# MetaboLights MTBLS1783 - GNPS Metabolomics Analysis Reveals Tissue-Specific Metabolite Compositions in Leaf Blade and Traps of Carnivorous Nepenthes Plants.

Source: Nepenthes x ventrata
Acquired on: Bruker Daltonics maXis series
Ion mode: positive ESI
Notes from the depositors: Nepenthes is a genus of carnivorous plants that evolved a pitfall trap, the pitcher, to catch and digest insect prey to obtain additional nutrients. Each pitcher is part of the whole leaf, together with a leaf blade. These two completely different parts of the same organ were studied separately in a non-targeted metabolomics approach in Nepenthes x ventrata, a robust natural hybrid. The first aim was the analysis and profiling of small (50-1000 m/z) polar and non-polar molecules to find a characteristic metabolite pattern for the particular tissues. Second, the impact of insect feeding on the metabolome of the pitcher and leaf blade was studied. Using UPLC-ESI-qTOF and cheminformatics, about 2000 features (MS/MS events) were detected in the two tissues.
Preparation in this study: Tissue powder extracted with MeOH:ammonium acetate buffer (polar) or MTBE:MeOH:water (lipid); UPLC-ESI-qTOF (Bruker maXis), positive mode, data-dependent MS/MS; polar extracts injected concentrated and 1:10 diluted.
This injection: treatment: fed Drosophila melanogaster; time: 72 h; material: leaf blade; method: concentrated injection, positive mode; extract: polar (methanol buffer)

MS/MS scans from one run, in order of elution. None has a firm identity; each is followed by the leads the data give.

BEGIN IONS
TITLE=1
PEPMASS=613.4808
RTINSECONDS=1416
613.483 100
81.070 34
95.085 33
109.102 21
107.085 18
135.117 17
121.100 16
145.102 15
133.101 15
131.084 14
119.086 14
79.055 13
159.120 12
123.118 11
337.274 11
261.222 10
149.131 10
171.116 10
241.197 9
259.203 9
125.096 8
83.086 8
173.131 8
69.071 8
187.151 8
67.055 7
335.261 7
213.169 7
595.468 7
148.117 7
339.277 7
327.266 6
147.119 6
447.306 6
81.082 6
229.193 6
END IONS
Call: Tentative composition C39H65O5+.
Peak formulas, by exact mass: 67.055 C5H7+; 79.055 C6H7+; 81.070 C6H9+; 83.086 C6H11+; 95.085 C7H11+; 107.085 C8H11+; 109.102 C8H13+; 121.100 C9H13+; 125.096 C8H13O+; 133.101 C10H13+; 135.117 C10H15+; 145.102 C11H13+; 171.116 C13H15+; 173.131 C13H17+; 229.193 C17H25+; 261.222 C18H29O+; 327.266 C23H35O+; 337.274 C21H37O3+; 595.468 C39H63O4+; 613.483 precursor

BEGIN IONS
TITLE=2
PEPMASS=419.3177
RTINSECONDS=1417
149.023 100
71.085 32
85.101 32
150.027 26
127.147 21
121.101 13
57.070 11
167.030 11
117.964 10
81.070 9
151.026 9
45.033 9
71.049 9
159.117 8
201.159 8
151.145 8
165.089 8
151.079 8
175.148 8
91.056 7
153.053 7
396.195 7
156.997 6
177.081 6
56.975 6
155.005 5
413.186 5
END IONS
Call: By mass alone: 159.117 C12H15+, 127.147 C9H19+, 121.101 C9H13+, 85.101 C6H13+, 81.070 C6H9+, 71.085 C5H11+, 57.070 C4H9+, 45.033 C2H5O+.

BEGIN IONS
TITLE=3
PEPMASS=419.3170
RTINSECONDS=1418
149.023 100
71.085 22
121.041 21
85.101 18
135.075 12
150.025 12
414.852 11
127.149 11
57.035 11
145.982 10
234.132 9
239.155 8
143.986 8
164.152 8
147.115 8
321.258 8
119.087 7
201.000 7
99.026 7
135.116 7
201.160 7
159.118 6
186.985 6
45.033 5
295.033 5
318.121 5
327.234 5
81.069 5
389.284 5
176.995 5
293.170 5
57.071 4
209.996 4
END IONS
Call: By mass alone: 135.116 C10H15+, 85.101 C6H13+, 71.085 C5H11+, 45.033 C2H5O+.

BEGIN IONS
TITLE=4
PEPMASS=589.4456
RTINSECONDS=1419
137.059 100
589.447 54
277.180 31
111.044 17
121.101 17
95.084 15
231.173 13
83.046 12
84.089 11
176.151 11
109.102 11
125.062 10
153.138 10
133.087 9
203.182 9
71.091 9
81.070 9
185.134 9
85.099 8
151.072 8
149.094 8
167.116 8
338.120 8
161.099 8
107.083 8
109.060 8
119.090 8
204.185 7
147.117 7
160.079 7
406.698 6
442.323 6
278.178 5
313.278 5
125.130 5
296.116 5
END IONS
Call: Tentative composition C36H61O6+. This scan alone may not settle the call. Estimated probability 0.81.
Peak formulas, by exact mass: 81.070 C6H9+; 95.084 C7H11+; 109.102 C8H13+; 111.044 C6H7O2+; 121.101 C9H13+; 137.059 C8H9O2+; 147.117 C11H15+; 231.173 C16H23O+; 277.180 C17H25O3+; 589.447 precursor

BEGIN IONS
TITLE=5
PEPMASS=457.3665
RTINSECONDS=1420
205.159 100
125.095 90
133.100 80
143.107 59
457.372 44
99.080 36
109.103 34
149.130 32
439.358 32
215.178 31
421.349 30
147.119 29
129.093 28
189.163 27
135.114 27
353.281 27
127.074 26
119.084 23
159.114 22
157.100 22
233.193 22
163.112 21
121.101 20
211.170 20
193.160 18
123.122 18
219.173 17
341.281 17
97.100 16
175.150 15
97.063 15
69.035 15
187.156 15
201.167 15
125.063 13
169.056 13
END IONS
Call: Composition C30H49O3+; not identified further.

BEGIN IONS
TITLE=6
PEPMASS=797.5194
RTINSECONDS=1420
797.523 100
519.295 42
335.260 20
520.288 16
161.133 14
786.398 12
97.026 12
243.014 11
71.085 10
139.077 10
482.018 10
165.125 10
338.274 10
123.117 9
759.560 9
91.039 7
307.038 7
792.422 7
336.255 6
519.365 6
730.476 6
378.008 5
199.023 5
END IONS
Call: By mass alone: 161.133 C12H17+, 123.117 C9H15+, 91.039 C3H7O3+, 71.085 C5H11+.

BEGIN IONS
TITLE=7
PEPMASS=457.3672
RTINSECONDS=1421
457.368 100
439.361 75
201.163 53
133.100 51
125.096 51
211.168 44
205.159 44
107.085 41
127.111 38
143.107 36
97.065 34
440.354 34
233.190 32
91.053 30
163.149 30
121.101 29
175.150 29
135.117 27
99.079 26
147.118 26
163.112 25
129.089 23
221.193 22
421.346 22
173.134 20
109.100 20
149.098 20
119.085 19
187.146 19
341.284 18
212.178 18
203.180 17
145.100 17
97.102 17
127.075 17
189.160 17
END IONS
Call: Tentative composition C30H49O3+. Estimated probability 0.88.
Peak formulas, by exact mass: 91.053 C7H7+; 97.065 C6H9O+; 97.102 C7H13+; 107.085 C8H11+; 109.100 C8H13+; 119.085 C9H11+; 121.101 C9H13+; 125.096 C8H13O+; 127.075 C7H11O2+; 127.111 C8H15O+; 135.117 C10H15+; 143.107 C8H15O2+; 145.100 C11H13+; 147.118 C11H15+; 163.112 C11H15O+; 201.163 C15H21+; 203.180 C15H23+; 205.159 C14H21O+; 211.168 C13H23O2+; 233.190 C16H25O+; 341.284 C24H37O+; 421.346 C30H45O+; 457.368 precursor

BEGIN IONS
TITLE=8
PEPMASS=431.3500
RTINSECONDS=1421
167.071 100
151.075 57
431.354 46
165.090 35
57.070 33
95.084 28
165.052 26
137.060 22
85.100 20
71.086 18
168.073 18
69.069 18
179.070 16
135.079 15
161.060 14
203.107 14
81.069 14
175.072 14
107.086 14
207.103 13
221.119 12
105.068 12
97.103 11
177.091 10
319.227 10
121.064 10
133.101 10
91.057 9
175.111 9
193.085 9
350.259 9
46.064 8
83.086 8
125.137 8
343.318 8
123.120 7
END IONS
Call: Likely formula C28H46O3 ([M+H]+, ion C28H47O3+). Estimated probability 0.72.
Peak formulas, by exact mass: 57.070 C4H9+; 69.069 C5H9+; 71.086 C5H11+; 81.069 C6H9+; 83.086 C6H11+; 107.086 C8H11+; 121.064 C8H9O+; 133.101 C10H13+; 135.079 C9H11O+; 137.060 C8H9O2+; 151.075 C9H11O2+; 161.060 C10H9O2+; 165.090 C10H13O2+; 175.111 C12H15O+; 177.091 C11H13O2+; 179.070 C10H11O3+; 193.085 C11H13O3+; 203.107 C13H15O2+; 319.227 C20H31O3+; 343.318 C21H43O3+; 431.354 precursor
Ranked candidates for C28H46O3 [M+H]+: 0.25 CC(=CCC1=C(O)C(C)=C(C)C(=O)C1=O)CCCC(C)CCCC(C)CCCC(C)C; 0.19 CC1=C(C)C2=C(CCC(C)(CCCC(C)CCCC(C)CCCC(C)C)O2)C(=O)C1=O; 0.03 2-hexadecyl-2,7,8-trimethyl-3,4-dihydrochromene-5,6-dione, CCCCCCCCCCCCCCCCC1(C)CCC2=C(O1)C(C)=C(C)C(=O)C2=O; 0.53 other

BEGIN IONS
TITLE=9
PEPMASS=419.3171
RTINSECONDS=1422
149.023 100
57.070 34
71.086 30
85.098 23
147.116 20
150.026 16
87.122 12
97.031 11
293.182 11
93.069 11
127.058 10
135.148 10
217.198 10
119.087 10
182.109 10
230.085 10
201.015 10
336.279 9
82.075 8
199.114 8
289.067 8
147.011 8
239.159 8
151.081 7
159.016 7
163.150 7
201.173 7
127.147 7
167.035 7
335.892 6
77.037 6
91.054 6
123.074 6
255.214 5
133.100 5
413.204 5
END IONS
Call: By mass alone: 147.116 C11H15+, 127.147 C9H19+, 93.069 C7H9+, 91.054 C7H7+, 71.086 C5H11+, 57.070 C4H9+. Candidate ion formulas, none certain: C23H47O4S+ 0.19.

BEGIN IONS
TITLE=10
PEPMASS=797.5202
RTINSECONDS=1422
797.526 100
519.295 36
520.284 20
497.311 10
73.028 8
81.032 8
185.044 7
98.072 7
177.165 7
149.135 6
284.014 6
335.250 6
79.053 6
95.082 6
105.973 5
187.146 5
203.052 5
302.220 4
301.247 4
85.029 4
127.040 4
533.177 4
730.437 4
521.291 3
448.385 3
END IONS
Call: By mass alone: 85.029 C4H5O2+, 73.028 C3H5O2+.

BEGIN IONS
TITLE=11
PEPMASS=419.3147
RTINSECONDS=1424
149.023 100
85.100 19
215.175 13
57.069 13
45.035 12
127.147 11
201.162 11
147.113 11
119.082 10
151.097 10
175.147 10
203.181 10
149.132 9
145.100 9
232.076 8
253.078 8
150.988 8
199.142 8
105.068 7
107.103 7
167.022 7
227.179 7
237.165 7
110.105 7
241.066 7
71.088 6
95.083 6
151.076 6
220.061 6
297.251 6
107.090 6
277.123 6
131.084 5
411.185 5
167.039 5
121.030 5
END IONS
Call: Composition C26H43O4+; not identified further. Class: Benzene and substituted derivatives. This scan alone may not settle the call. Estimated probability 0.95.
Peak formulas, by exact mass: 57.069 C4H9+; 127.147 C9H19+; 149.023 C8H5O3+; 149.132 C11H17+; 151.076 C9H11O2+; 227.179 C17H23+

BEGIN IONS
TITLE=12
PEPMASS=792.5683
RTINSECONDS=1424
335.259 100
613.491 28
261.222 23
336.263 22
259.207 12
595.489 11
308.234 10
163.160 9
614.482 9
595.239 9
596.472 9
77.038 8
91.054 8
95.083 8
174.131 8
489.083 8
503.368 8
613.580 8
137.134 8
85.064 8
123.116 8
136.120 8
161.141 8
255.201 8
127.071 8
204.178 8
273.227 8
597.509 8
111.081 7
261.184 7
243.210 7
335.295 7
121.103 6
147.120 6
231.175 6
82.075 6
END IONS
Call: Tentative composition C42H83NO10P+. Estimated probability 0.58.
Peak formulas, by exact mass: 77.038 C6H5+; 85.064 C5H9O+; 91.054 C7H7+; 123.116 C9H15+; 231.175 C16H23O+; 243.210 C18H27+; 259.207 C18H27O+; 261.184 C17H25O2+; 261.222 C18H29O+; 308.234 C15H35NO3P+; 335.259 C21H35O3+; 335.295 C22H39O2+; 595.489 C36H67O6+; 597.509 C36H69O6+

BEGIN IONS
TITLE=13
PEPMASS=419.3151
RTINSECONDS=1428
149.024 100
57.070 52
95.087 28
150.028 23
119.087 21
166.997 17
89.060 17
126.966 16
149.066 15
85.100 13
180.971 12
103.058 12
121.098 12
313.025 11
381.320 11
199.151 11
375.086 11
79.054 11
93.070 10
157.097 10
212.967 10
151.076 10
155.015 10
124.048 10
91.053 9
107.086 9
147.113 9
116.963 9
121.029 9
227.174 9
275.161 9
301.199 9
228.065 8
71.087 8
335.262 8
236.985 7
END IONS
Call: Tentative composition C26H43O4+.

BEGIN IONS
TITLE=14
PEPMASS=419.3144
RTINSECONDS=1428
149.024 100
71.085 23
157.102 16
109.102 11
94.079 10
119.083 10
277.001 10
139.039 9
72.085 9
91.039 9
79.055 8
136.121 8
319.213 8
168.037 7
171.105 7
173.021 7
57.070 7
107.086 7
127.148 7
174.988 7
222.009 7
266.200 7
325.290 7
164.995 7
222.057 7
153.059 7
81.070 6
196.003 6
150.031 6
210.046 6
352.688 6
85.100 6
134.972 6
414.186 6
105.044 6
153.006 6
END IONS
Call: Composition C26H43O4+; not identified further.

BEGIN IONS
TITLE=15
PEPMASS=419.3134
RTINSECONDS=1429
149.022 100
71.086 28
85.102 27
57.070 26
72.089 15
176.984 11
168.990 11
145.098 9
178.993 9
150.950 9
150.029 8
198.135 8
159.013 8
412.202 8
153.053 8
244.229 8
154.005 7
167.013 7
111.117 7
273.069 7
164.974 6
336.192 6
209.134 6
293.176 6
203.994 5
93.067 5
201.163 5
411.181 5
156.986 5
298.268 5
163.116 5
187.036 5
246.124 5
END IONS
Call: [M+H]+ of C26H42O4; a weak lead is Maxacalcitol, C=C1C(=CC=C2CCCC3(C)C2CCC3C(C)OCCC(C)(C)O)CC(O)CC1O or something close to it. Class: Benzene and substituted derivatives. Estimated probability 0.55.
Peak formulas, by exact mass: 57.070 C4H9+; 71.086 C5H11+; 85.102 C6H13+; 111.117 C8H15+; 149.022 C8H5O3+; 201.163 C15H21+
Ranked candidates for C26H42O4 [M+H]+: 0.34 Maxacalcitol, C=C1C(=CC=C2CCCC3(C)C2CCC3C(C)OCCC(C)(C)O)CC(O)CC1O; 0.08 Diisononyl phthalate, CC(C)CCCCCCOC(=O)c1ccccc1C(=O)OCCCCCCC(C)C; 0.05 Octyl decyl phthalate, CCCCCCCCCCOC(=O)c1ccccc1C(=O)OCCCCCCCC; 0.53 other

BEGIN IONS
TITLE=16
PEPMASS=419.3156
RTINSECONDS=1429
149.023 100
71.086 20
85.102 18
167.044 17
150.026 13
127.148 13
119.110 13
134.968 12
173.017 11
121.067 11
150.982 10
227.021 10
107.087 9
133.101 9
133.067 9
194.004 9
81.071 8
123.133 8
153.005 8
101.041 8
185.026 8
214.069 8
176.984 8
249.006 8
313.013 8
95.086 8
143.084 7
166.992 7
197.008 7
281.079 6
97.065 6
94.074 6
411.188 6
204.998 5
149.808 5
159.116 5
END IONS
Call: [M+H]+ of C26H42O4; a weak lead is Maxacalcitol, C=C1C(=CC=C2CCCC3(C)C2CCC3C(C)OCCC(C)(C)O)CC(O)CC1O or something close to it. This scan alone may not settle the call. Estimated probability 0.51.
Peak formulas, by exact mass: 71.086 C5H11+; 85.102 C6H13+; 95.086 C7H11+; 97.065 C6H9O+; 127.148 C9H19+; 133.101 C10H13+; 149.023 C8H5O3+; 159.116 C12H15+
Ranked candidates for C26H42O4 [M+H]+: 0.24 Maxacalcitol, C=C1C(=CC=C2CCCC3(C)C2CCC3C(C)OCCC(C)(C)O)CC(O)CC1O; 0.06 Diisononyl phthalate, CC(C)CCCCCCOC(=O)c1ccccc1C(=O)OCCCCCCC(C)C; 0.04 Octyl decyl phthalate, CCCCCCCCCCOC(=O)c1ccccc1C(=O)OCCCCCCCC; 0.66 other
